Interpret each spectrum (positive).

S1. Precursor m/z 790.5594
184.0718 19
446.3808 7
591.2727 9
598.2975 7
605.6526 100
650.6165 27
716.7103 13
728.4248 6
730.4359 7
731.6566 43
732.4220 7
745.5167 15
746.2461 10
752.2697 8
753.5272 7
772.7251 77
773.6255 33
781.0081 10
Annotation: Best ion formula, uncertain: C42H81NO10P+. Some main peaks are unassigned, so the spectrum may be mixed. tR 1722 s.

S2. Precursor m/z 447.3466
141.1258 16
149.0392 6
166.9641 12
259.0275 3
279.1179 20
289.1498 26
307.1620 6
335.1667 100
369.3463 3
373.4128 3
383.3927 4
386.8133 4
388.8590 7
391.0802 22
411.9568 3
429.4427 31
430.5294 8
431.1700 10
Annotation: Best ion formula, uncertain: C28H47O4+. Some main peaks are unassigned, so the spectrum may be mixed. tR 1727 s.

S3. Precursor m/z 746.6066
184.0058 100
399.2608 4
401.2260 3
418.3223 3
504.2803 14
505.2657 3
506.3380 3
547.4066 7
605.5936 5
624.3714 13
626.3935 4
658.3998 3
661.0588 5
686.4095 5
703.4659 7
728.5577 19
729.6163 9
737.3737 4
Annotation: Best ion formula, uncertain: C42H85NO7P+. A better scan would help confirm this. tR 1730 s.

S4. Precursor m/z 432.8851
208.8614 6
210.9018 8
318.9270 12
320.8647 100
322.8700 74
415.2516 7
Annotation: Likely inorganic or metal-containing ion. A better scan would help confirm this. tR 1733 s.

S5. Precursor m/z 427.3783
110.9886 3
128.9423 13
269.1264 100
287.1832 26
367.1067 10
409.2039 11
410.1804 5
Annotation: Ion formula C26H51O4+; adduct and structure open. A better scan would help confirm this. Some main peaks are unassigned, so the spectrum may be mixed. tR 1734 s.

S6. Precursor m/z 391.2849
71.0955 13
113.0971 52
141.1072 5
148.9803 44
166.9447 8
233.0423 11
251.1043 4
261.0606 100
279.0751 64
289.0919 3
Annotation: Best ion formula, uncertain: C24H39O4+. A better scan would help confirm this. Some main peaks are unassigned, so the spectrum may be mixed. tR 1735 s.

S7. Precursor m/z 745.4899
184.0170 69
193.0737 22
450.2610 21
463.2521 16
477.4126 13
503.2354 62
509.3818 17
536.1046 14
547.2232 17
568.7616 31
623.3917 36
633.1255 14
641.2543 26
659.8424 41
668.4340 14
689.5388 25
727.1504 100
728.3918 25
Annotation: Best ion formula, uncertain: C44H65N4O6+. Another ion of the same compound would help confirm this. tR 1744 s.

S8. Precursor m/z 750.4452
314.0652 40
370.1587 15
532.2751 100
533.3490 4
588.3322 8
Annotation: Best ion formula, uncertain: C44H61N3NaO6+. A better scan would help confirm this. tR 1749 s.

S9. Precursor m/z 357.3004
95.0852 4
106.8933 3
111.1169 4
115.0390 100 C5H7O3+
133.0493 4 C5H9O4+
183.9159 4
233.0981 3
267.9670 12
271.7101 3
283.0254 3
285.0115 5
287.0061 17
296.2933 6
316.8578 28
326.3434 3
326.8524 6
Annotation: Best ion formula, uncertain: C21H41O4+. tR 1757 s.

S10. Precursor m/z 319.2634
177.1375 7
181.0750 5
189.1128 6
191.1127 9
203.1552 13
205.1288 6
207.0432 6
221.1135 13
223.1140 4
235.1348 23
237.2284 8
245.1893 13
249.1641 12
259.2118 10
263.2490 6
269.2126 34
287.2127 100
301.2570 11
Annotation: Best ion formula, uncertain: C21H35O2+. Some main peaks are unassigned, so the spectrum may be mixed. tR 1771 s.

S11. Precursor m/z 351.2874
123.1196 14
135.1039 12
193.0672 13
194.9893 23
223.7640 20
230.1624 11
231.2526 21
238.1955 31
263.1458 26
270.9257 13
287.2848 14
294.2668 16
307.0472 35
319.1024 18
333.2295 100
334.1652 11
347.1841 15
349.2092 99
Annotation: Best ion formula, uncertain: C20H40NaO3+. A better scan would help confirm this. tR 1776 s.

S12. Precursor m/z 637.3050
147.1166 21 C11H15+
189.1636 3
239.0463 16 C11H12O4P+
295.1095 7 C15H20O4P+
329.2422 11
330.2455 12
337.0230 95 C11H15O8P2+
393.0856 91 C15H23O8P2+
399.2931 4
413.0558 4 C17H19O8P2+
469.1170 29 C21H27O8P2+
525.1792 99 C25H35O8P2+
581.2415 100 C29H43O8P2+ (loss of C4H8)
637.3080 5 C33H51O8P2+ precursor
Annotation: Best ion formula, uncertain: C33H51O8P2+. tR 1782 s.
Structure candidates for C33H50O8P2 [M+H]+, most likely first: CC(C)(C)c1ccc(OP2(=O)OCC3(CO2)COP(=O)(Oc2ccc(C(C)(C)C)cc2C(C)(C)C)OC3)c(C(C)(C)C)c1, p=0.28; none of these, p=0.72

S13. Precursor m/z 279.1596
101.0928 4
117.8854 5
141.0504 5
141.8217 5
147.9512 6
149.0234 100 C8H5O3+
151.1225 5
174.9993 8
201.0447 6
219.2496 5
Annotation: Ion C16H23O4+, likely [M+H]+ of C16H22O4; structure open. Class: Benzene and substituted derivatives. tR 1787 s.
Structure candidates for C16H22O4 [M+H]+, most likely first: Diisobutyl phthalate, CC(C)COC(=O)c1ccccc1C(=O)OCC(C)C, p=0.18; Octyl hydrogen phthalate, CCCCCCCCOC(=O)c1ccccc1C(=O)O, p=0.06; Dibutyl phthalate, CCCCOC(=O)c1ccccc1C(=O)OCCCC, p=0.05; none of these, p=0.71

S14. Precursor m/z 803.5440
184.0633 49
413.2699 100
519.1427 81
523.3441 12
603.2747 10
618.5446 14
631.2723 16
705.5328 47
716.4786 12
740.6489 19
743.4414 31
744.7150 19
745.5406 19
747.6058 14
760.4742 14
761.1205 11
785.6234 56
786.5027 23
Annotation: Best ion formula, uncertain: C48H76NaO8+. tR 1789 s.

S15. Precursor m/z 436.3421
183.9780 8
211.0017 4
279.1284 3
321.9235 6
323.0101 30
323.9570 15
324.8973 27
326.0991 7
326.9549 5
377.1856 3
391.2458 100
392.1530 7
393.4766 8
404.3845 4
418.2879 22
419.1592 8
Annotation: Best ion formula, uncertain: C26H46NO4+. tR 1790 s.

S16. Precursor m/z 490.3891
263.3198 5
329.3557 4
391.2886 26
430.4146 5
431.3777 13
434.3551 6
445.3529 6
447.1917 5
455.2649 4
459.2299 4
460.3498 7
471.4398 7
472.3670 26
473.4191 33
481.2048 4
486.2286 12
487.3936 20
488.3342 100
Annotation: Best ion formula, uncertain: C30H52NO4+. tR 1794 s.

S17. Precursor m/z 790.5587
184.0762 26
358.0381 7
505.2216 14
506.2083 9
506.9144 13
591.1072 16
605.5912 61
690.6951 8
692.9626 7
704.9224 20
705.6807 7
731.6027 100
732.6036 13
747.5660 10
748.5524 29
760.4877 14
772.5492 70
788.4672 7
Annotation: Best ion formula, uncertain: C42H81NO10P+. tR 1796 s.

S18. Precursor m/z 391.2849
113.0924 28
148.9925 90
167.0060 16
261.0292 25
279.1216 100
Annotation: Best ion formula, uncertain: C24H39O4+. Some main peaks are unassigned, so the spectrum may be mixed. tR 1798 s.

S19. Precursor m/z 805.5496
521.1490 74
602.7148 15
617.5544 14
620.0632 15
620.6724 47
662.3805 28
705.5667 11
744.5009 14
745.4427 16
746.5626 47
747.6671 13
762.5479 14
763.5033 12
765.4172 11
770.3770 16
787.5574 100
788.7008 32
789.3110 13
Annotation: Best ion formula, uncertain: C45H78N2O8P+. A better scan would help confirm this. tR 1800 s.

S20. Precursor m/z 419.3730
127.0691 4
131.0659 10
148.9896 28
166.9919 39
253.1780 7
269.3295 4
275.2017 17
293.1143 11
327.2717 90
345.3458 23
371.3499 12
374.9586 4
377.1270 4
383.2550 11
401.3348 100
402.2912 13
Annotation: Ion formula C24H51O5+; adduct and structure open. A better scan would help confirm this. Some main peaks are unassigned, so the spectrum may be mixed. tR 1810 s.

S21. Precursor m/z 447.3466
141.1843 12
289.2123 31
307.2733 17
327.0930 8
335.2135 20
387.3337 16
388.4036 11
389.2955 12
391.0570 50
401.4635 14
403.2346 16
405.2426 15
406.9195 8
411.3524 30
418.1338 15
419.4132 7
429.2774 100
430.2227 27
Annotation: Ion formula C28H47O4+; adduct and structure open. A better scan would help confirm this. Some main peaks are unassigned, so the spectrum may be mixed. tR 1816 s.

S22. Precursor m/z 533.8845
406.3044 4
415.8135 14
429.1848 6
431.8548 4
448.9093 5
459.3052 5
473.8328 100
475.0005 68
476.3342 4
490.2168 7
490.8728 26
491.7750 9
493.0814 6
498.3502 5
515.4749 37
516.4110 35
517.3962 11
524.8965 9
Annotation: Likely inorganic or metal-containing ion. A better scan would help confirm this. tR 1817 s.

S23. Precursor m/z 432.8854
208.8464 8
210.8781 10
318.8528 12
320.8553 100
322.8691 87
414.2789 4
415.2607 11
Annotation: Likely inorganic or metal-containing ion. tR 1820 s.

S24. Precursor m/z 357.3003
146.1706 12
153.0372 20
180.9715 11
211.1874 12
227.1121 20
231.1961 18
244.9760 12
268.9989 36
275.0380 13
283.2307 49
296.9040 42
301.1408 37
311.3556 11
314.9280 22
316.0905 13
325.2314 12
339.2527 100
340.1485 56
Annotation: Best ion formula, uncertain: C21H41O4+. A better scan would help confirm this. tR 1823 s.

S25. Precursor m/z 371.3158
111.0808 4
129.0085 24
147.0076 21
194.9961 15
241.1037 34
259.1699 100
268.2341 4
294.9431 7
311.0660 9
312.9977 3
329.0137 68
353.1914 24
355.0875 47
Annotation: Ion formula C22H43O4+; adduct and structure open. A better scan would help confirm this. Some main peaks are unassigned, so the spectrum may be mixed. tR 1827 s.

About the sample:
Species: Homo sapiens
Instrument: LTQ Orbitrap Velos
Study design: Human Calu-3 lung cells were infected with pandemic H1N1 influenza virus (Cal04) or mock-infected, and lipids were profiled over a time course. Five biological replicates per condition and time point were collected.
Run details: strain: Calu-3; time: 36 h; treatment: mock infection; material: cultured lung cells, lipid extract; method: lipidomics LC-MS/MS, positive mode, C18 column, LTQ Orbitrap Velos; extract: MPLEx chloroform/methanol, organic phase (lipids)
Project: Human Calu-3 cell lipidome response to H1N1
Keywords: omics, lipidomics, H7N9
